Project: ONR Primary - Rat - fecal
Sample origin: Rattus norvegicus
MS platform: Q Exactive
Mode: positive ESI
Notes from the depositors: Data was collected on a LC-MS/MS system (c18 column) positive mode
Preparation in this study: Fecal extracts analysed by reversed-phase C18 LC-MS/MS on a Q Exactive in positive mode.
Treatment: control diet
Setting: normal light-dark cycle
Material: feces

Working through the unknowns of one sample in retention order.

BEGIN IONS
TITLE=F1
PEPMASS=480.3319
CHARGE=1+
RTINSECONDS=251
81.0703 9 C6H9+
95.0858 7 C7H11+
105.0701 6 C8H9+
107.0857 7 C8H11+
109.1015 4 C8H13+
119.0852 5 C9H11+
121.1013 6 C9H13+
126.0217 5
157.1016 6 C12H13+
159.1179 5 C12H15+
241.1235 6 C16H17O2+
255.1382 6 C17H19O2+
273.1486 9
344.0437 5
363.2334 9 C25H31O2+
381.2428 49 C25H33O3+ (loss of C2H13NO3)
399.2528 88 C25H35O4+ (loss of C2H11NO2)
400.2594 7
417.2635 100 C25H37O5+ (loss of C2H9NO)
427.2903 4
END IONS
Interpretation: C27H46NO6+; most likely C27H42O6 as [M+NH4]+. No structure assigned.

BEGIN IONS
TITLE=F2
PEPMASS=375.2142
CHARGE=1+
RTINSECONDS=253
62.0762 3
67.0546 3 C5H7+
81.0701 5 C6H9+
93.0697 6 C7H9+
95.0857 4 C7H11+
119.0856 5 C9H11+
121.1009 4 C9H13+
145.1008 6 C11H13+
147.1168 6 C11H15+
213.1642 3 C16H21+
339.2335 3
357.2042 22 C20H30NaO4+ (loss of H2O)
357.2442 13
375.2139 100 C20H32NaO5+ (precursor)
END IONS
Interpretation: Tentatively PGI2, CCCCCC(O)C=CC1C(O)CC2OC(=CCCCC(=O)O)CC21 or a related isomer (C20H32O5, [M+Na]+).
Possible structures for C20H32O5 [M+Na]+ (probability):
  0.44 PGI2, CCCCCC(O)C=CC1C(O)CC2OC(=CCCCC(=O)O)CC21
  0.12 Prostaglandin H2, CCCCCC(O)C=CC1C2CC(OO2)C1CC=CCCCC(=O)O
  0.08 Grayanotoxin II, C=C1C2CCC3C(O)C2(CC(O)C2(O)C1CC(O)C2(C)C)CC3(C)O
  0.08 Thromboxane A2, CCCCCC(O)C=CC1OC2CC(O2)C1CC=CCCCC(=O)O
  0.28 other

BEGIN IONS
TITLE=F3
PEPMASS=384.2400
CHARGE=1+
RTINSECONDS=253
81.0701 7 C6H9+
93.0701 6 C7H9+
95.0856 8 C7H11+
107.0856 5 C8H11+
121.1012 7 C9H13+
147.1168 4 C11H15+
159.1168 4 C12H15+
171.1169 10 C13H15+
219.1744 9 C15H23O+
236.2013 5 C15H26NO+
248.2010 26 C16H26NO+
254.2115 17 C15H28NO2+
266.2115 100 C16H28NO2+
267.2153 8
318.2079 5 C19H28NO3+ (loss of CH6O3)
336.2168 14 C19H30NO4+ (loss of CH4O2)
365.2472 4
367.2285 4
END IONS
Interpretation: Ion formula probably C20H34NO6+.

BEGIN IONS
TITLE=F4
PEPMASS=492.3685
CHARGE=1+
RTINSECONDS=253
95.0855 5 C7H11+
233.1540 5 C15H21O2+
261.1483 7 C16H21O3+
263.1649 18 C16H23O3+
411.2913 15 C27H39O3+ (loss of C2H11NO2)
429.3006 100 C27H41O4+ (loss of C2H9NO)
430.3044 18
447.3094 19 C27H43O5+ (loss of C2H7N)
END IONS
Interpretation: The ion is C29H50NO5+. This scan alone may not settle the call.

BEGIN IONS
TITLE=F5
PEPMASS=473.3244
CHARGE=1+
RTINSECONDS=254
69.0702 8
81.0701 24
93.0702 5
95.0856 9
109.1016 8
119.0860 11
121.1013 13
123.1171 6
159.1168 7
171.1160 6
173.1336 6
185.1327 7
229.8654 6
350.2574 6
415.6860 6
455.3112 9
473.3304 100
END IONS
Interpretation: Fragments with one fitting formula: 159.1168 C12H15+, 123.1171 C9H15+, 121.1013 C9H13+, 119.0860 C9H11+, 109.1016 C8H13+, 95.0856 C7H11+, 93.0702 C7H9+, 81.0701 C6H9+, 69.0702 C5H9+. Candidate ion formulas, none certain: C24H45N2O7+ (79% of fragment height).

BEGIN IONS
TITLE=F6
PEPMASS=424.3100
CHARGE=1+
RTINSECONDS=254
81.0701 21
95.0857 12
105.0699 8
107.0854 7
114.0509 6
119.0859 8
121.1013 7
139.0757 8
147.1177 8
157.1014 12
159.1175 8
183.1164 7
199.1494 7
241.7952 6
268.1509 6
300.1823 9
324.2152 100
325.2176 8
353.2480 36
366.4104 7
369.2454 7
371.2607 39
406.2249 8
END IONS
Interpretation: Fragments with one fitting formula: 159.1175 C12H15+, 157.1014 C12H13+, 147.1177 C11H15+, 121.1013 C9H13+, 119.0859 C9H11+, 107.0854 C8H11+, 105.0699 C8H9+, 95.0857 C7H11+, 81.0701 C6H9+.

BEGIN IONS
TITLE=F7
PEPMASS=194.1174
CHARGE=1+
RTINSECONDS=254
58.0656 20 C3H8N+
71.9523 19
111.9685 10
112.9787 8
129.9790 3
130.9890 9
133.1013 3 C10H13+ (loss of CH3NO2)
135.0442 61 C8H7O2+ (loss of C3H9N)
136.0479 3
147.1172 6
157.1016 4
175.1121 7
176.1147 4
194.1177 100 C11H16NO2+ (precursor)
END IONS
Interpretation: C11H16NO2+; most likely C11H16NO2 as [M]+. No structure assigned.
Possible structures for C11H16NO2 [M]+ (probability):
  0.48 (4-carboxyphenyl)methyl-trimethylazanium, C[N+](C)(C)Cc1ccc(C(=O)O)cc1
  0.03 (3-carboxyphenyl)methyl-trimethylazanium, C[N+](C)(C)Cc1cccc(C(=O)O)c1
  0.49 other

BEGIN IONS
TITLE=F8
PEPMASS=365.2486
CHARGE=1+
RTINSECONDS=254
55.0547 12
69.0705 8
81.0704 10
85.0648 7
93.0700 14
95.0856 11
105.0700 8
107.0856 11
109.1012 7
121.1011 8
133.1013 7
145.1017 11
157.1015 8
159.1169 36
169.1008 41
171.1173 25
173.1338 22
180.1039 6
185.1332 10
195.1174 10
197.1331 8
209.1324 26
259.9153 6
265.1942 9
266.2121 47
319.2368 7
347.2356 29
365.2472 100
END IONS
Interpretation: Fragments with one fitting formula: 171.1173 C13H15+, 169.1008 C13H13+, 159.1169 C12H15+, 157.1015 C12H13+, 145.1017 C11H13+, 133.1013 C10H13+, 121.1011 C9H13+, 109.1012 C8H13+, 107.0856 C8H11+, 105.0700 C8H9+, 95.0856 C7H11+, 93.0700 C7H9+, 85.0648 C5H9O+, 81.0704 C6H9+, 69.0705 C5H9+, 55.0547 C4H7+.

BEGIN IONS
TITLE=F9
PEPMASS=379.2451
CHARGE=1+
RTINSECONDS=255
73.0651 6 C4H9O+
81.0703 27 C6H9+
95.0858 9 C7H11+
107.0855 11 C8H11+
109.1014 13 C8H13+
119.0863 9 C9H11+
131.0853 8 C10H11+
145.1015 8 C11H13+
157.1013 30 C12H13+
159.1167 8 C12H15+
183.1198 6
187.1500 7
195.0909 6
197.1341 7
201.0463 5
211.1469 7
225.1618 7
251.1789 9 C19H23+
361.2359 28 C20H34NaO4+ (loss of H2O)
376.0136 6
379.2470 100 C20H36NaO5+ (precursor)
END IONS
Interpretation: Ion formula probably C20H36NaO5+.
Possible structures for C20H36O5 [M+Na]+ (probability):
  0.15 Lagochilin, CC1CCC2C(C)(CO)C(O)CCC2(C)C12CCC(CO)(CCO)O2
  0.85 other

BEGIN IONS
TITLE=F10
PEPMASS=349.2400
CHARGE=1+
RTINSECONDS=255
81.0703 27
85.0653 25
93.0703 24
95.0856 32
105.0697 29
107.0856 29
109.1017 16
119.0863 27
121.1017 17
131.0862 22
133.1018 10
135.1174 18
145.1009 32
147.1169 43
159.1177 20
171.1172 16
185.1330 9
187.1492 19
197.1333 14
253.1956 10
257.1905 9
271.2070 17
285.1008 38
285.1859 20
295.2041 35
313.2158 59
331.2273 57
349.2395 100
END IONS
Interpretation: Fragments with one fitting formula: 171.1172 C13H15+, 159.1177 C12H15+, 147.1169 C11H15+, 145.1009 C11H13+, 135.1174 C10H15+, 133.1018 C10H13+, 131.0862 C10H11+, 121.1017 C9H13+, 119.0863 C9H11+, 109.1017 C8H13+, 107.0856 C8H11+, 105.0697 C8H9+, 95.0856 C7H11+, 93.0703 C7H9+, 85.0653 C5H9O+, 81.0703 C6H9+.

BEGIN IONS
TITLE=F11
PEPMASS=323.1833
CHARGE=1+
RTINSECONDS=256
60.9509 4
81.0706 5 C6H9+
95.0861 6 C7H11+
109.1012 5 C8H13+
145.1019 6 C11H13+
159.1173 9 C12H15+
283.0625 17
305.1736 28 C16H26NaO4+ (loss of H2O)
305.2270 20
323.1822 100 C16H28NaO5+ (precursor)
END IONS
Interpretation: Ion formula probably C16H28NaO5+.

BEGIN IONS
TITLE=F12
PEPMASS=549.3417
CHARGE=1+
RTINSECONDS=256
299.1753 41 C18H23N2O2+
300.1830 100 C18H24N2O2+•
301.1872 9
424.2601 7 C25H34N3O3+
425.2670 11
549.3417 28 C32H45N4O4+ (precursor)
END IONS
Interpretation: Ion formula probably C32H45N4O4+. This scan alone may not settle the call.

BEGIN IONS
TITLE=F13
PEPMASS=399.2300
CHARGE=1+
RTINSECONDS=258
107.0492 34 C7H7O+
108.0809 16 C7H10N+
150.0917 16 C9H12NO+
168.1020 100 C9H14NO2+
274.1436 10 C16H20NO3+
275.1748 13 C16H23N2O2+
293.1859 31 C16H25N2O3+
END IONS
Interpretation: C23H31N2O4+; most likely C23H30N2O4 as [M+H]+. No structure assigned.

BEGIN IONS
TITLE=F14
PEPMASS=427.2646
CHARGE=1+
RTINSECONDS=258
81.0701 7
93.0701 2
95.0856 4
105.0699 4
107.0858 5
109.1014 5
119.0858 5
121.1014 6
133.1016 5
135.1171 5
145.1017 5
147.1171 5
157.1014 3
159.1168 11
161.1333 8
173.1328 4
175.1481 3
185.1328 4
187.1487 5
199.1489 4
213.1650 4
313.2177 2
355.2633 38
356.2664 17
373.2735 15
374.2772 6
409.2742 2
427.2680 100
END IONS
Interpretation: Fragments with one fitting formula: 173.1328 C13H17+, 161.1333 C12H17+, 159.1168 C12H15+, 157.1014 C12H13+, 147.1171 C11H15+, 145.1017 C11H13+, 135.1171 C10H15+, 133.1016 C10H13+, 121.1014 C9H13+, 119.0858 C9H11+, 109.1014 C8H13+, 107.0858 C8H11+, 105.0699 C8H9+, 95.0856 C7H11+, 93.0701 C7H9+, 81.0701 C6H9+.

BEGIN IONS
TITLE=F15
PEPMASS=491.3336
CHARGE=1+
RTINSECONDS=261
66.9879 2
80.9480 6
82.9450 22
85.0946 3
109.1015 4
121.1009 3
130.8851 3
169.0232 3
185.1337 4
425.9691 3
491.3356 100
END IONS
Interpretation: Ion formula probably C27H48NaO6+. This ion alone may not settle the call.

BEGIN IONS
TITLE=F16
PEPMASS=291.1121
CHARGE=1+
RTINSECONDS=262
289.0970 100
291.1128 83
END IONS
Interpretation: Ion formula probably C18H15N2O2+. This scan alone may not settle the call.

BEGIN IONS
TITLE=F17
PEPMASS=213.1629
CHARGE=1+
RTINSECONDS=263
62.9911 5
81.0702 8 C6H9+
83.0857 8 C6H11+
88.0758 13
88.9317 6
95.0862 7 C7H11+
131.9298 8
149.1328 8 C11H17+ (loss of C5H4)
149.9403 10
157.1016 25 C12H13+ (loss of C4H8)
171.1170 24 C13H15+ (loss of C3H6)
182.1094 27
183.1169 11 C14H15+ (loss of C2H6)
213.1635 100 C16H21+ (precursor)
END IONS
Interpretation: Ion formula probably C16H21+. This scan alone may not settle the call.

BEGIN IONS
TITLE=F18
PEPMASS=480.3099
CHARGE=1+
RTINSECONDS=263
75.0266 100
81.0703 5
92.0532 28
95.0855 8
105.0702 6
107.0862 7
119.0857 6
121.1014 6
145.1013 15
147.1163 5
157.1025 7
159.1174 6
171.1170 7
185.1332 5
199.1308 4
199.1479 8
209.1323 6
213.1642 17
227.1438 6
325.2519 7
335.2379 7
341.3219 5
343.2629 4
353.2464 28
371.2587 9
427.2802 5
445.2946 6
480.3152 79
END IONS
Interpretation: Fragments with one fitting formula: 171.1170 C13H15+, 159.1174 C12H15+, 147.1163 C11H15+, 145.1013 C11H13+, 121.1014 C9H13+, 119.0857 C9H11+, 107.0862 C8H11+, 105.0702 C8H9+, 95.0855 C7H11+, 81.0703 C6H9+.

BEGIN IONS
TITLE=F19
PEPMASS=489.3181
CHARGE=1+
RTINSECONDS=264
69.0704 2 C5H9+
73.0072 2
73.9656 2
81.0701 2 C6H9+
107.0853 3 C8H11+
109.1013 8 C8H13+
121.1015 4 C9H13+
125.0964 3 C8H13O+
133.1015 2 C10H13+
159.1165 4 C12H15+
234.0165 2
393.4515 2
430.2891 2
447.2720 11 C24H40NaO6+ (loss of C3H6)
447.3286 2
448.2765 5
471.3072 8 C27H44NaO5+ (loss of H2O)
489.3186 100 C27H46NaO6+ (precursor)
END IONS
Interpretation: Ion formula probably C27H46NaO6+.
